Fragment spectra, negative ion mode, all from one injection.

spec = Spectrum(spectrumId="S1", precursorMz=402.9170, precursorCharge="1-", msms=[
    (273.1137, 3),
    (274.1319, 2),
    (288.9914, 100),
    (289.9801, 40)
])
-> Likely inorganic or metal-containing ion. This scan alone may not settle the call. Eluted at 10.0 min. Collision energy 35.

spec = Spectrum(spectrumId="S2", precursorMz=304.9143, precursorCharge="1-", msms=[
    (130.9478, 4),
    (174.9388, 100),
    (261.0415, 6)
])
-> Likely inorganic or metal-containing ion. Eluted at 10.0 min. Collision energy 35.

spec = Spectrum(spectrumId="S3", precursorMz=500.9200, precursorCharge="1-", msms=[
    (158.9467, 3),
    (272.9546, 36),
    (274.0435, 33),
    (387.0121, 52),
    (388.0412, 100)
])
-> Likely inorganic or metal-containing ion. This scan alone may not settle the call. Eluted at 9.9 min. Collision energy 35.

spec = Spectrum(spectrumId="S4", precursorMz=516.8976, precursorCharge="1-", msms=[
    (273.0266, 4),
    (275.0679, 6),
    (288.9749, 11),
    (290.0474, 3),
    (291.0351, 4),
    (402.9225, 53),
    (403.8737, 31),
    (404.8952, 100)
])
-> Likely inorganic or metal-containing ion. Eluted at 9.9 min. Collision energy 35.

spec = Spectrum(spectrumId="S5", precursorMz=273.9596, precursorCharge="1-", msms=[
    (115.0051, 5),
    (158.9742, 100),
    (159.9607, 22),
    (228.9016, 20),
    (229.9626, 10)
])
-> Likely inorganic or metal-containing ion. This scan alone may not settle the call. Eluted at 9.9 min. Collision energy 35.

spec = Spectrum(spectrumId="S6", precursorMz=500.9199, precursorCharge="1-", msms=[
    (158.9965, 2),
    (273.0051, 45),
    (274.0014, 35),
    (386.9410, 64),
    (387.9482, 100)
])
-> Likely inorganic or metal-containing ion. Eluted at 9.9 min. Collision energy 35.

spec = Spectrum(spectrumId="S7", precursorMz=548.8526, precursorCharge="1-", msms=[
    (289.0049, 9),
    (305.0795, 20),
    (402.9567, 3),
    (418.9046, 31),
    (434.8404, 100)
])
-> Likely inorganic or metal-containing ion. Eluted at 9.9 min. Collision energy 35.

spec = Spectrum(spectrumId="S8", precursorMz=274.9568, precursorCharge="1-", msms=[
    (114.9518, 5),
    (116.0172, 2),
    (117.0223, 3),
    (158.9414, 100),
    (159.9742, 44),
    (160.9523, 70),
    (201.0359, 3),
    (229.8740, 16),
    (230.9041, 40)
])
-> Likely inorganic or metal-containing ion. Eluted at 9.9 min. Collision energy 35.

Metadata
Listed for the study as a whole: Petroselinum crispum, blank sample
Instrument: LTQ-FT (Thermo Fisher Scientific)
Run details: organism: Petroselinum crispum; treatment: greenhouse grown, 15N labeled; cultivar: Paramount; tissue: shoot
Title: LC-MS analysis of parsley
Repository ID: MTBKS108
